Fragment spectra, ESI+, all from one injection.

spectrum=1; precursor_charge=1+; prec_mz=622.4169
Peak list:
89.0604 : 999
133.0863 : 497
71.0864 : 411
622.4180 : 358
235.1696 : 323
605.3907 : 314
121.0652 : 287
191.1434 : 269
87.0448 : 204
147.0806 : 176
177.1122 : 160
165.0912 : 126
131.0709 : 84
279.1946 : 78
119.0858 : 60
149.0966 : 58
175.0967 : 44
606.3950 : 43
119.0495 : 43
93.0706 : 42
Likely formula C31H56O11 ([M+NH4]+, ion C31H60NO11+). Observed at 58 s.
Ranked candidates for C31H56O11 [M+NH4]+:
CCC(C)(C)c1ccc(OCCOCCOCCOCCOCCOCCOCCOCCOCCOCCO)cc1 (in silico) (0.15)
none of these (0.85)
Peaks:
71.0864 C5H11+
87.0448 C4H7O2+
89.0604 C4H9O2+
93.0706 C7H9+
119.0495 C8H7O+
119.0858 C9H11+
121.0652 C8H9O+
131.0709 C6H11O3+
133.0863 C6H13O3+
147.0806 C10H11O+
149.0966 C10H13O+
165.0912 C10H13O2+
175.0967 C8H15O4+
177.1122 C8H17O4+
191.1434 C13H19O+
235.1696 C15H23O2+
605.3907 C31H57O11+ (loss of NH3)
622.4180 C31H60NO11+ (precursor)

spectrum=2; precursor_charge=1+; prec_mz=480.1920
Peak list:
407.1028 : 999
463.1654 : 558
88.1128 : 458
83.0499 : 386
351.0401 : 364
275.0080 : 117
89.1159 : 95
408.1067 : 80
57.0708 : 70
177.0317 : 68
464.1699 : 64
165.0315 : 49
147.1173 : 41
Tentative composition C20H36NO8P2+. Observed at 59 s.
Peaks:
57.0708 C4H9+
83.0499 C5H7O+
147.1173 C11H15+
165.0315 C5H10O4P+
177.0317 C6H10O4P+
351.0401 C12H17O8P2+
407.1028 C16H25O8P2+ (loss of C4H11N)
463.1654 C20H33O8P2+ (loss of NH3)

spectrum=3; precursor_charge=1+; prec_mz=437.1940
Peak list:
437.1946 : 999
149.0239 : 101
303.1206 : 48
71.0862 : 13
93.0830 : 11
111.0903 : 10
Tentative composition C24H30NaO6+. Observed at 60 s.
Ranked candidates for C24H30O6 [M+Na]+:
Dimethyldibenzylidene sorbitol, Cc1ccc(C2OC3COC(c4ccc(C)c(C)c4)OC3C(C(O)CO)O2)cc1C (0.37)
CCc1ccc(C2OC3COC(c4ccc(CC)cc4)OC3C(C(O)CO)O2)cc1 (0.11)
none of these (0.52)
Peaks:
71.0862 C5H11+
149.0239 C8H5O3+
437.1946 C24H30NaO6+ (precursor)

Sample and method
Organism: Homo sapiens
Method: positive mode (ESI+)
Material: plasma
Extract: chloroform/methanol (2:1)
Study: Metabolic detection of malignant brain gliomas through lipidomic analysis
Keywords: Malignant brain gliomas, Lipidomics
Repository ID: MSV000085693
